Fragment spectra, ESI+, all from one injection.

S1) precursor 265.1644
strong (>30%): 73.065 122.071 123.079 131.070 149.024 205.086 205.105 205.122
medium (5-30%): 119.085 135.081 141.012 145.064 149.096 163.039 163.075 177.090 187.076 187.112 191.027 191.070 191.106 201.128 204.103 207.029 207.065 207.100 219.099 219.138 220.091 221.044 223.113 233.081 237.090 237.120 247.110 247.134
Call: Tentative composition C12H25O6+. The call may need more than this one scan. Eluted at 7.5 min.

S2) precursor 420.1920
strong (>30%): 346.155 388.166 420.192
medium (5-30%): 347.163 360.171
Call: C24H26N3O4+; most likely C24H25N3O4 as [M+H]+. No structure assigned. Eluted at 9.8 min.
Fragment ions: 346.155: C21H20N3O2+ | 347.163: C23H23O3+ | 388.166: C23H22N3O3+ | 420.192: precursor

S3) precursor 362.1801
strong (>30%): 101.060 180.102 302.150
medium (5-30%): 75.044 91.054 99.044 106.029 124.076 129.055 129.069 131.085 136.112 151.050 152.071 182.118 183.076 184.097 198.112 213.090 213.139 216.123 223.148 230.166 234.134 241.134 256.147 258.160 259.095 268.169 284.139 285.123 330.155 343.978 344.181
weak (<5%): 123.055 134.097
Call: Mass differences fit C6H10O4 to 216.123. Low-mass fragments fit 152.071 C8H10NO2+, 136.112 C9H14N+, 131.085 C10H11+, 129.055 C6H9O3+, 124.076 C7H10NO+, 101.060 C5H9O2+, 99.044 C5H7O2+, 91.054 C7H7+, 75.044 C3H7O2+. No confident formula. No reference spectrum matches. Eluted at 8.1 min.

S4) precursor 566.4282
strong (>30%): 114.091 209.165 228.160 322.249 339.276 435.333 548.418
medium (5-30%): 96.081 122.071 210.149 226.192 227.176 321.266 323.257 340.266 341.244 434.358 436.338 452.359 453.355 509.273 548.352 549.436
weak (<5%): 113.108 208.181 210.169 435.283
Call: Tentative composition C30H56N5O5+. Eluted at 7.3 min.
Ranked candidates for C30H55N5O5 [M+H]+: 11% O=C1CCCCCNC(=O)CCCCCNC(=O)CCCCCNC(=O)CCCCCNC(=O)CCCCCN1 | 7% N#CCCCCCNC(=O)CCCCCNC(=O)CCCCCNC(=O)CCCCCNC(=O)CCCCCO (in silico) | 82% not listed
Fragment ions: 96.081: C6H10N+ | 114.091: C6H12NO+ | 122.071: C6H8N3+ | 208.181: C12H22N3+ | 209.165: C12H21N2O+ | 210.149: C12H20NO2+ | 226.192: C12H24N3O+ | 228.160: C12H22NO3+ | 322.249: C18H32N3O2+ | 339.276: C18H35N4O2+ | 341.244: C18H33N2O4+ | 434.358: C22H48N3O5+ | 435.333: C24H43N4O3+ | 452.359: C24H46N5O3+ | 453.355: C25H47N3O4+• | 548.418: C30H54N5O4+

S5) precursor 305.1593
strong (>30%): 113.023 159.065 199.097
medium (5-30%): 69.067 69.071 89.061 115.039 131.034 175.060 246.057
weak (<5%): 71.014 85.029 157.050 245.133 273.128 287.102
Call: Tentative composition C14H25O7+. Possibly formed in the source. Eluted at 7.0 min.
Fragment ions: 113.023: C5H5O3+ | 115.039: C5H7O3+ | 131.034: C5H7O4+ | 159.065: C7H11O4+ | 175.060: C7H11O5+ | 199.097: C10H15O4+

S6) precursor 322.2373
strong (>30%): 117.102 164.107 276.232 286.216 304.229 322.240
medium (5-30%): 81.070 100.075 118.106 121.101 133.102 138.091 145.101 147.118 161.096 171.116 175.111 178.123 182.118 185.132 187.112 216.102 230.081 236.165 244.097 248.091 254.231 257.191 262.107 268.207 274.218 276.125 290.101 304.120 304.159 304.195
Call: Mass differences fit 2 H2O to 286.216, CH2O2 to 276.232, 3 H2O to 268.207. Low-mass fragments fit 164.107 C10H14NO+, 161.096 C11H13O+, 145.101 C11H13+, 138.091 C8H12NO+, 121.101 C9H13+, 117.102 C5H13N2O+, 100.075 C5H10NO+, 81.070 C6H9+. No confident formula. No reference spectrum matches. Eluted at 8.3 min.

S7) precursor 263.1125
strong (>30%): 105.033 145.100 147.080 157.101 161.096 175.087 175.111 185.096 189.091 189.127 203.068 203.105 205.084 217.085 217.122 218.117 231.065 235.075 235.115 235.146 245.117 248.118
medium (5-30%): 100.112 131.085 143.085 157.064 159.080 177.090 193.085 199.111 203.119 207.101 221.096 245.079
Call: Low-mass fragments fit 100.112 C6H14N+. No confident formula. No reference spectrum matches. Eluted at 8.4 min.

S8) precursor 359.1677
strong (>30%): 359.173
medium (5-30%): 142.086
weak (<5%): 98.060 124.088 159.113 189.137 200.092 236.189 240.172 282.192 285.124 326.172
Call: Low-mass fragments fit 159.113 C7H15N2O2+, 142.086 C7H12NO2+, 98.060 C5H8NO+. No confident formula. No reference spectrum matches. Eluted at 10.5 min.

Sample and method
Source given for the study: environmental samples
Acquired on: Q Exactive
Preparation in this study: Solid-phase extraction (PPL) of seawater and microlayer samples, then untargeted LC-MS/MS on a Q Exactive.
Material: total organic matter
Setting: seaspray mesocosm
Extract: solid-phase extraction (PPL)
Study: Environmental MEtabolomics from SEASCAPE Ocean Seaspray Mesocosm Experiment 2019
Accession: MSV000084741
